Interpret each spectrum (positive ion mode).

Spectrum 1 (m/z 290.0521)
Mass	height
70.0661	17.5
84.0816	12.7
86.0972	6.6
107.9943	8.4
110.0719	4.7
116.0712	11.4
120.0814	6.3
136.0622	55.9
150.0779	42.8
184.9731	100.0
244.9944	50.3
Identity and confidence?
Precursor loses C2H7N to 244.9944. Small ions: 116.0712 C5H10NO2+, 86.0972 C5H12N+, 84.0816 C5H10N+, 70.0661 C4H8N+. Often a marker: 70.0661 (proline immonium); isomers are possible. Observed at 8.8 min.

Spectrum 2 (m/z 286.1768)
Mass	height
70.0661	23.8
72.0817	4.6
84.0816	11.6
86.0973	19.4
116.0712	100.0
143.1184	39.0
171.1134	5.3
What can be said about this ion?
Tentatively Ala-Val-Pro, CC(N)C(=O)NC(C(=O)N1CCCC1C(=O)O)C(C)C or a related isomer (C13H23N3O4, [M+H]+). Class: Carboxylic acids and derivatives. Confidence 0.50. Observed at 8.9 min.
Structure candidates for C13H23N3O4 [M+H]+, most likely first: Ala-Val-Pro, CC(N)C(=O)NC(C(=O)N1CCCC1C(=O)O)C(C)C, p=0.50 | Val-Ala-Pro, CC(NC(=O)C(N)C(C)C)C(=O)N1CCCC1C(=O)O, p=0.04 | CC(C)CC(N)C(=O)NCC(=O)N1CCCC1C(=O)O, p=0.04 | none of these, p=0.42
Annotated peaks: m/z 171.1134 C8H15N2O2+ | m/z 143.1184 C7H15N2O+ | m/z 116.0712 C5H10NO2+ | m/z 86.0973 C5H12N+ | m/z 84.0816 C5H10N+ | m/z 72.0817 C4H10N+ | m/z 70.0661 C4H8N+

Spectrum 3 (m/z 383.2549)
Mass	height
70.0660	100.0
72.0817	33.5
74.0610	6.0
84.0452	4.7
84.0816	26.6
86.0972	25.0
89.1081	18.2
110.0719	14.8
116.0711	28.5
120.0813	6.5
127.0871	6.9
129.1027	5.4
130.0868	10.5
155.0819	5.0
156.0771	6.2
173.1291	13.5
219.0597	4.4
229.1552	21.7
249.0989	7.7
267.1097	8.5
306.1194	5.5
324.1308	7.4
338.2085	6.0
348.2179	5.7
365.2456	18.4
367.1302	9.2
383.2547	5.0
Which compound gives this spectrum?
C20H35N2O5+; most likely C20H34N2O5 as [M+H]+. No structure assigned. Confidence 0.90. Observed at 9.1 min.
Annotated peaks: m/z 383.2547 C20H35N2O5+ precursor | m/z 365.2456 C20H33N2O4+ (loss of H2O) | m/z 348.2179 C20H30NO4+ (loss of H2O + NH3) | m/z 229.1552 C11H21N2O3+ | m/z 173.1291 C8H17N2O2+ | m/z 155.0819 C7H11N2O2+ | m/z 130.0868 C6H12NO2+ | m/z 129.1027 C6H13N2O+ | m/z 127.0871 C6H11N2O+ | m/z 120.0813 C8H10N+ | m/z 116.0711 C5H10NO2+ | m/z 89.1081 C4H13N2+ | m/z 86.0972 C5H12N+ | m/z 84.0816 C5H10N+ | m/z 84.0452 C4H6NO+ | m/z 74.0610 C3H8NO+ | m/z 72.0817 C4H10N+ | m/z 70.0660 C4H8N+

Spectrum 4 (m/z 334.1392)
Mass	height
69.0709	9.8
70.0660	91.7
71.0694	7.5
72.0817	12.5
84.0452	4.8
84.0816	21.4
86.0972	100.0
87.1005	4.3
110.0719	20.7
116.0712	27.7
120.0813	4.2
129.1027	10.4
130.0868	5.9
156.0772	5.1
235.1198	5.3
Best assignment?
Best ion formula, uncertain: C14H21N3NaO5+. The call may need more than this one scan. Confidence 0.60. Observed at 8.7 min.
Annotated peaks: m/z 156.0772 C6H10N3O2+ | m/z 130.0868 C6H12NO2+ | m/z 129.1027 C6H13N2O+ | m/z 120.0813 C8H10N+ | m/z 116.0712 C5H10NO2+ | m/z 110.0719 C5H8N3+ | m/z 86.0972 C5H12N+ | m/z 84.0816 C5H10N+ | m/z 84.0452 C4H6NO+ | m/z 72.0817 C4H10N+ | m/z 70.0660 C4H8N+ | m/z 69.0709 C5H9+

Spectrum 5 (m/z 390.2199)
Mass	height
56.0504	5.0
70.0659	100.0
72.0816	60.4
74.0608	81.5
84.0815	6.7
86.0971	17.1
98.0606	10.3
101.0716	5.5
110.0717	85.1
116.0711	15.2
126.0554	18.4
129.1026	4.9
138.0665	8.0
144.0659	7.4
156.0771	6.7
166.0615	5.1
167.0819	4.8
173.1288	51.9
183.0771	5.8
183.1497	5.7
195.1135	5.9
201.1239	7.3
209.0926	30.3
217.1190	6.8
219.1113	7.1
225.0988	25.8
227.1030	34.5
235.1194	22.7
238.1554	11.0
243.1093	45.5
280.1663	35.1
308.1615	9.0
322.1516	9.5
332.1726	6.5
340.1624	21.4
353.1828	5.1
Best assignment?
Small ions: 156.0771 C6H10N3O2+, 144.0659 C6H10NO3+, 138.0665 C6H8N3O+, 116.0711 C5H10NO2+, 110.0717 C5H8N3+, 101.0716 C4H9N2O+, 98.0606 C5H8NO+, 86.0971 C5H12N+, 84.0815 C5H10N+, 74.0608 C3H8NO+, 72.0816 C4H10N+, 70.0659 C4H8N+, 56.0504 C3H6N+. Often a marker: 110.0717 (histidine immonium), 86.0971 (leucine or isoleucine immonium), 70.0659 (proline immonium); isomers are possible. Observed at 9.1 min.

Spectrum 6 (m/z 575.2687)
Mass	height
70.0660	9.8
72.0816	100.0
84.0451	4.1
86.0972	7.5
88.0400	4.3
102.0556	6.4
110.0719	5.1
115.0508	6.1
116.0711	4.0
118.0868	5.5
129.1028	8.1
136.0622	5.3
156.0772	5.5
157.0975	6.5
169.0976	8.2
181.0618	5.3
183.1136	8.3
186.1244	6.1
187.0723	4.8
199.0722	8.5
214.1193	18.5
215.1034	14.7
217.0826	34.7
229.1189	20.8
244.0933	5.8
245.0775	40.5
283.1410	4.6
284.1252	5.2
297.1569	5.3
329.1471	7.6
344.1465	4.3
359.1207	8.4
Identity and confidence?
Best ion formula, uncertain: C23H39N6O11+. Confidence 0.63. Observed at 8.7 min.
Annotated peaks: m/z 359.1207 C13H19N4O8+ | m/z 344.1465 C14H22N3O7+ | m/z 284.1252 C12H18N3O5+ | m/z 245.0775 C9H13N2O6+ | m/z 244.0933 C9H14N3O5+ | m/z 229.1189 C10H17N2O4+ | m/z 217.0826 C8H13N2O5+ | m/z 215.1034 C9H15N2O4+ | m/z 214.1193 C9H16N3O3+ | m/z 199.0722 C8H11N2O4+ | m/z 187.0723 C7H11N2O4+ | m/z 186.1244 C8H16N3O2+ | m/z 183.1136 C9H15N2O2+ | m/z 181.0618 C8H9N2O3+ | m/z 169.0976 C8H13N2O2+ | m/z 157.0975 C7H13N2O2+ | m/z 156.0772 C6H10N3O2+ | m/z 136.0622 C5H6N5+ | m/z 129.1028 C6H13N2O+ | m/z 118.0868 C5H12NO2+ | m/z 116.0711 C5H10NO2+ | m/z 115.0508 C4H7N2O2+ | m/z 110.0719 C5H8N3+ | m/z 102.0556 C4H8NO2+ | m/z 88.0400 C3H6NO2+ | m/z 86.0972 C5H12N+ | m/z 84.0451 C4H6NO+ | m/z 72.0816 C4H10N+ | m/z 70.0660 C4H8N+

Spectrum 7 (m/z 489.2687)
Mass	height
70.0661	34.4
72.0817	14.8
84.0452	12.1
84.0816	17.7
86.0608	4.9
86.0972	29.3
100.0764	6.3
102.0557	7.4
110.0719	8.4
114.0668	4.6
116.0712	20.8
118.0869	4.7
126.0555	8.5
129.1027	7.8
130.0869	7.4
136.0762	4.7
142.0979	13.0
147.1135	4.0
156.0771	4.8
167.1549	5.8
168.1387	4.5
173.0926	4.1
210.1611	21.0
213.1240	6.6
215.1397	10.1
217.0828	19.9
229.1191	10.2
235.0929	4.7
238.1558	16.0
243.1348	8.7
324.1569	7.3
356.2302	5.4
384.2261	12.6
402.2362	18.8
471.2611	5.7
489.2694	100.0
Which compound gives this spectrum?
Best ion formula, uncertain: C20H37N6O8+. The call may need more than this one scan. Confidence 0.60. Observed at 8.8 min.
Structure candidates for C20H36N6O8 [M+H]+, most likely first: CC(C)C(NC(=O)C(CC(=O)O)NC(=O)C(CCCCN)NC(=O)C(N)CCC(N)=O)C(=O)O (in silico), p=0.10 | none of these, p=0.90
Annotated peaks: m/z 489.2694 C20H37N6O8+ precursor | m/z 402.2362 C17H32N5O6+ (loss of C3H5NO2) | m/z 384.2261 C17H30N5O5+ | m/z 324.1569 C15H22N3O5+ | m/z 243.1348 C11H19N2O4+ | m/z 238.1558 C12H20N3O2+ | m/z 235.0929 C8H15N2O6+ | m/z 229.1191 C10H17N2O4+ | m/z 217.0828 C8H13N2O5+ | m/z 215.1397 C10H19N2O3+ | m/z 213.1240 C10H17N2O3+ | m/z 210.1611 C11H20N3O+ | m/z 173.0926 C7H13N2O3+ | m/z 168.1387 C10H18NO+ | m/z 167.1549 C10H19N2+ | m/z 156.0771 C6H10N3O2+ | m/z 147.1135 C6H15N2O2+ | m/z 142.0979 C6H12N3O+ | m/z 136.0762 C8H10NO+ | m/z 130.0869 C6H12NO2+ | m/z 129.1027 C6H13N2O+ | m/z 126.0555 C6H8NO2+ | m/z 118.0869 C5H12NO2+ | m/z 116.0712 C5H10NO2+ | m/z 114.0668 C4H8N3O+ | m/z 110.0719 C5H8N3+ | m/z 102.0557 C4H8NO2+ | m/z 100.0764 C5H10NO+ | m/z 86.0972 C5H12N+ | m/z 86.0608 C4H8NO+ | m/z 84.0816 C5H10N+ | m/z 84.0452 C4H6NO+ | m/z 72.0817 C4H10N+ | m/z 70.0661 C4H8N+

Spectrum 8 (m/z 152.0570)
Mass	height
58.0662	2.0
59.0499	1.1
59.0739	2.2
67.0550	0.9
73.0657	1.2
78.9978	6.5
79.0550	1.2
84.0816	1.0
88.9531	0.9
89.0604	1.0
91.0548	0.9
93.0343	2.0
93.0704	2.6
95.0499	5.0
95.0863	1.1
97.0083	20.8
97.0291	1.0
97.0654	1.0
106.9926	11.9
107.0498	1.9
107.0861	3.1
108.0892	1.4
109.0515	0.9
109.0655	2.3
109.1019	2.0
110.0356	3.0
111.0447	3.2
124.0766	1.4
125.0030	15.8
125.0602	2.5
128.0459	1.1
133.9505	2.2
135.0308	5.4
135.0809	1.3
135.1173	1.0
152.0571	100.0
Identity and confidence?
Composition C5H6N5O+; not identified further. Observed at 8.9 min.

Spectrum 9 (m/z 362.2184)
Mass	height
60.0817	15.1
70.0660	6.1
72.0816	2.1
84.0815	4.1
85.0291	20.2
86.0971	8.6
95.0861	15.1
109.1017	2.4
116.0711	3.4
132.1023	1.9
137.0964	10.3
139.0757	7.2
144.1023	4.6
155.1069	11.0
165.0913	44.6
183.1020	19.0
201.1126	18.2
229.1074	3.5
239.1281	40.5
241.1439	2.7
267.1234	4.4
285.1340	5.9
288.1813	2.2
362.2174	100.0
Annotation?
Probably CAR 10:1;O3, C17H31NO7, as [M+H]+. Confidence 0.87. Observed at 9.1 min.
Annotated peaks: m/z 362.2174 C17H32NO7+ precursor | m/z 288.1813 C14H26NO5+ (loss of C3H6O2) | m/z 285.1340 C14H21O6+ (loss of C3H11NO) | m/z 267.1234 C14H19O5+ (loss of C3H13NO2) | m/z 241.1439 C13H21O4+ | m/z 229.1074 C11H17O5+ | m/z 201.1126 C10H17O4+ | m/z 183.1020 C10H15O3+ | m/z 165.0913 C10H13O2+ | m/z 155.1069 C9H15O2+ | m/z 144.1023 C7H14NO2+ | m/z 139.0757 C8H11O2+ | m/z 137.0964 C9H13O+ | m/z 132.1023 C6H14NO2+ | m/z 116.0711 C5H10NO2+ | m/z 109.1017 C8H13+ | m/z 95.0861 C7H11+ | m/z 86.0971 C5H12N+ | m/z 85.0291 C4H5O2+ | m/z 84.0815 C5H10N+ | m/z 72.0816 C4H10N+ | m/z 70.0660 C4H8N+ | m/z 60.0817 C3H10N+

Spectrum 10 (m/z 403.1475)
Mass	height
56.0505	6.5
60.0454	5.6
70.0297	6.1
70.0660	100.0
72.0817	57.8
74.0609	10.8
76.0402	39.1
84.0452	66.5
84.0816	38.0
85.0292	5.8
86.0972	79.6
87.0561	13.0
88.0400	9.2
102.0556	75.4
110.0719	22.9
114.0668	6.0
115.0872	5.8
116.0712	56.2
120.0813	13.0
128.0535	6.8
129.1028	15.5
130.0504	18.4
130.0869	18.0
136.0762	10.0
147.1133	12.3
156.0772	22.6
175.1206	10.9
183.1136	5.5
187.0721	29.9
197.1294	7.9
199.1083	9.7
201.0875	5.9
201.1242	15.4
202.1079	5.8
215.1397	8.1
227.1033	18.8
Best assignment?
Candidate ion formulas, none certain: C15H23N4O9+ 0.10. Small ions: 156.0772 C6H10N3O2+, 147.1133 C6H15N2O2+, 136.0762 C8H10NO+, 130.0869 C6H12NO2+, 130.0504 C5H8NO3+, 129.1028 C6H13N2O+, 120.0813 C8H10N+, 116.0712 C5H10NO2+, 115.0872 C5H11N2O+, 114.0668 C4H8N3O+, 110.0719 C5H8N3+, 102.0556 C4H8NO2+, 88.0400 C3H6NO2+, 87.0561 C3H7N2O+, 86.0972 C5H12N+, 85.0292 C4H5O2+, 84.0816 C5H10N+, 84.0452 C4H6NO+, 76.0402 C2H6NO2+, 74.0609 C3H8NO+, 72.0817 C4H10N+, 70.0660 C4H8N+, 70.0297 C3H4NO+, 60.0454 C2H6NO+, 56.0505 C3H6N+. Often a marker: 110.0719 (histidine immonium), 86.0972 (leucine or isoleucine immonium), 84.0816 (lysine or pipecolate immonium); isomers are possible. Observed at 8.9 min.

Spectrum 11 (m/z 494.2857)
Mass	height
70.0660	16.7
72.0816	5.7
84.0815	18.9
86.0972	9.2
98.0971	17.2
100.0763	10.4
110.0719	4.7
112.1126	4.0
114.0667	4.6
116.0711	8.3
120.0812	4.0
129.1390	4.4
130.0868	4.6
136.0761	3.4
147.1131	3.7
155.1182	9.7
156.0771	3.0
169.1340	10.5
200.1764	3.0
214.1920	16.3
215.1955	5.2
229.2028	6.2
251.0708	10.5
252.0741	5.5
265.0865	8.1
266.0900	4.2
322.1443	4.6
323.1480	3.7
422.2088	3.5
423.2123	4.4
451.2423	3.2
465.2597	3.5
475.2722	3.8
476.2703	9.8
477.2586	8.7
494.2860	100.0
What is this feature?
Best ion formula, uncertain: C28H37N4O4+. What was isolated is the M+1 isotope of that ion. Confidence 0.73. Observed at 9.1 min.

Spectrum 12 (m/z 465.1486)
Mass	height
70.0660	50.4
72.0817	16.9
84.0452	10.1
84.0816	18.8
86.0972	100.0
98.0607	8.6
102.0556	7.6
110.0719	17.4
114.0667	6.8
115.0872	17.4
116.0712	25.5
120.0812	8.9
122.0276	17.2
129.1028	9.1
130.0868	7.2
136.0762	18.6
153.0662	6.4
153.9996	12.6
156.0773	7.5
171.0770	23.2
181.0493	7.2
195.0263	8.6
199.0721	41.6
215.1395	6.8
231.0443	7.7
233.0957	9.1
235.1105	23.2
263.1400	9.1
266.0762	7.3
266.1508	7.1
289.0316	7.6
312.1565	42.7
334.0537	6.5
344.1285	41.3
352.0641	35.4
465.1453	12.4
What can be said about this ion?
Best ion formula, uncertain: C17H29N4O7S2+. Confidence 0.67. Observed at 9.1 min.
Annotated peaks: m/z 465.1453 C17H29N4O7S2+ precursor | m/z 352.0641 C11H18N3O6S2+ | m/z 344.1285 C14H22N3O5S+ | m/z 334.0537 C11H16N3O5S2+ | m/z 289.0316 C10H13N2O4S2+ | m/z 266.1508 C13H20N3O3+ | m/z 266.0762 C15H12N3S+ | m/z 263.1400 C14H19N2O3+ | m/z 215.1395 C10H19N2O3+ | m/z 199.0721 C8H11N2O4+ | m/z 171.0770 C7H11N2O3+ | m/z 156.0773 C6H10N3O2+ | m/z 153.0662 C7H9N2O2+ | m/z 136.0762 C8H10NO+ | m/z 130.0868 C6H12NO2+ | m/z 129.1028 C6H13N2O+ | m/z 122.0276 C3H8NO2S+ | m/z 120.0812 C8H10N+ | m/z 116.0712 C5H10NO2+ | m/z 115.0872 C5H11N2O+ | m/z 114.0667 C4H8N3O+ | m/z 110.0719 C5H8N3+ | m/z 102.0556 C4H8NO2+ | m/z 98.0607 C5H8NO+ | m/z 86.0972 C5H12N+ | m/z 84.0816 C5H10N+ | m/z 84.0452 C4H6NO+ | m/z 72.0817 C4H10N+ | m/z 70.0660 C4H8N+

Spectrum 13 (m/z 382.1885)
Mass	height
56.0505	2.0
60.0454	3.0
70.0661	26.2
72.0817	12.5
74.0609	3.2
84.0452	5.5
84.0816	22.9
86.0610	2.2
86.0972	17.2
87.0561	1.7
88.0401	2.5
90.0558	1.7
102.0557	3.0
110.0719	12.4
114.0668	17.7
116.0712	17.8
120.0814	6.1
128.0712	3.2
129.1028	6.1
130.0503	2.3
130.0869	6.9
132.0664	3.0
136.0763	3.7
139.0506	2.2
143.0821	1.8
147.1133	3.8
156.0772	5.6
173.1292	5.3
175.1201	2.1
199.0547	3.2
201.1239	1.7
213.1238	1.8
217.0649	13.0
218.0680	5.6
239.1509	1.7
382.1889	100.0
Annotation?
Candidate ion formulas, none certain: C20H24N5O3+ 0.67. The first would be C20H23N5O3 as [M+H]+. Assuming C20H24N5O3+: main product ions: 239.1509 C11H19N4O2+, 213.1238 C10H17N2O3+, 201.1239 C9H17N2O3+, 175.1201 C6H15N4O2+, 173.1292 C8H17N2O2+, 156.0772 C6H10N3O2+, 147.1133 C6H15N2O2+, 143.0821 C6H11N2O2+, 139.0506 C6H7N2O2+, 136.0763 C8H10NO+, 132.0664 C5H10NO3+, 130.0869 C6H12NO2+, 130.0503 C5H8NO3+, 129.1028 C6H13N2O+, 128.0712 C6H10NO2+, 120.0814 C8H10N+, 116.0712 C5H10NO2+, 114.0668 C4H8N3O+, 110.0719 C5H8N3+, 102.0557 C4H8NO2+, 90.0558 C3H8NO2+, 88.0401 C3H6NO2+, 87.0561 C3H7N2O+, 86.0972 C5H12N+, 86.0610 C4H8NO+, 84.0816 C5H10N+, 84.0452 C4H6NO+, 74.0609 C3H8NO+, 72.0817 C4H10N+, 70.0661 C4H8N+, 60.0454 C2H6NO+, 56.0505 C3H6N+. Observed at 9.1 min.

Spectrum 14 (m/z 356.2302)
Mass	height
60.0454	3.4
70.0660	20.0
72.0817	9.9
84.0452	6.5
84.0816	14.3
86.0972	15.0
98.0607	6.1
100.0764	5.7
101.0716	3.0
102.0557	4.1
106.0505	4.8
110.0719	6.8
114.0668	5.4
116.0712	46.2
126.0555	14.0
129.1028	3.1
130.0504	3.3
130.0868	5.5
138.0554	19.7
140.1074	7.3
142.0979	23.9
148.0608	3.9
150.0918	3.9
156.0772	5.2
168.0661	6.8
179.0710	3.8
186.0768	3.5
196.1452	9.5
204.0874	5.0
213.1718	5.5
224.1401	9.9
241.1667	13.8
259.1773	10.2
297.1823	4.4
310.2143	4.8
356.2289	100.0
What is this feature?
Candidate ion formulas, none certain: C16H30N5O4+ 0.36. Small ions: 156.0772 C6H10N3O2+, 142.0979 C6H12N3O+, 130.0868 C6H12NO2+, 130.0504 C5H8NO3+, 129.1028 C6H13N2O+, 126.0555 C6H8NO2+, 116.0712 C5H10NO2+, 114.0668 C4H8N3O+, 110.0719 C5H8N3+, 106.0505 C3H8NO3+, 102.0557 C4H8NO2+, 101.0716 C4H9N2O+, 100.0764 C5H10NO+, 98.0607 C5H8NO+, 86.0972 C5H12N+, 84.0816 C5H10N+, 84.0452 C4H6NO+, 72.0817 C4H10N+, 70.0660 C4H8N+, 60.0454 C2H6NO+. Often a marker: 86.0972 (leucine or isoleucine immonium), 84.0816 (lysine or pipecolate immonium), 70.0660 (proline immonium); isomers are possible. Observed at 9.1 min.

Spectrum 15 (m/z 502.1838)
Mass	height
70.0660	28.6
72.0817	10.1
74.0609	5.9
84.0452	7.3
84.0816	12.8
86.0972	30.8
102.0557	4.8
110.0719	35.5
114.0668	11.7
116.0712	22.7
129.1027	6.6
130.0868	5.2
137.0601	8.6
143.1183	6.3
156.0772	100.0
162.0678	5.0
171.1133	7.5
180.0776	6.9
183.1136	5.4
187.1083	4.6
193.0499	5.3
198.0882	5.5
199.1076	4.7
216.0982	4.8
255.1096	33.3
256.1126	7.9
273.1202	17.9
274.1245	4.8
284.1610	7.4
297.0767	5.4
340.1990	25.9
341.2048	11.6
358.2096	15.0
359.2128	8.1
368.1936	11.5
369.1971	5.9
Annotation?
Candidate ion formulas, none certain: C25H32N3O4S2+ 0.23. Small ions: 156.0772 C6H10N3O2+, 130.0868 C6H12NO2+, 129.1027 C6H13N2O+, 116.0712 C5H10NO2+, 114.0668 C4H8N3O+, 110.0719 C5H8N3+, 86.0972 C5H12N+, 84.0816 C5H10N+, 84.0452 C4H6NO+, 74.0609 C3H8NO+, 72.0817 C4H10N+, 70.0660 C4H8N+. Often a marker: 110.0719 (histidine immonium), 86.0972 (leucine or isoleucine immonium), 70.0660 (proline immonium); isomers are possible. Observed at 9.0 min.

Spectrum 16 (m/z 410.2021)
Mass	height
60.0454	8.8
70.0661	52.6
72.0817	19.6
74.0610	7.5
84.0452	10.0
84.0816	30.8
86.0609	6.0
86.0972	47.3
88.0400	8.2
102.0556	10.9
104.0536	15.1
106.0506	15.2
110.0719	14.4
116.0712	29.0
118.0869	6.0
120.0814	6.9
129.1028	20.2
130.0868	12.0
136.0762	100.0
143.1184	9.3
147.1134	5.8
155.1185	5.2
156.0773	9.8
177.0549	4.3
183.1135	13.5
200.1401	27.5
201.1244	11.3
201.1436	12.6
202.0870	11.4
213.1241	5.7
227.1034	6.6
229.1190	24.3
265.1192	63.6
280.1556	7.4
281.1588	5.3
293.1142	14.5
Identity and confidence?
Precursor loses C12H20O10 to 86.0972. Small ions: 156.0773 C6H10N3O2+, 155.1185 C8H15N2O+, 147.1134 C6H15N2O2+, 130.0868 C6H12NO2+, 129.1028 C6H13N2O+, 120.0814 C8H10N+, 118.0869 C5H12NO2+, 116.0712 C5H10NO2+, 110.0719 C5H8N3+, 106.0506 C3H8NO3+, 102.0556 C4H8NO2+, 88.0400 C3H6NO2+, 86.0972 C5H12N+, 86.0609 C4H8NO+, 84.0816 C5H10N+, 84.0452 C4H6NO+, 74.0610 C3H8NO+, 72.0817 C4H10N+, 70.0661 C4H8N+, 60.0454 C2H6NO+. Often a marker: 86.0972 (leucine or isoleucine immonium), 84.0816 (lysine or pipecolate immonium), 70.0661 (proline immonium); isomers are possible. Observed at 8.9 min.

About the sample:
Source given for the study: C57BL/6
Instrument: Q-Exactive
Study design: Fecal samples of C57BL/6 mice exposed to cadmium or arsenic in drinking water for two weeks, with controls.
Method: nanoLC Q-Exactive positive DDA
Data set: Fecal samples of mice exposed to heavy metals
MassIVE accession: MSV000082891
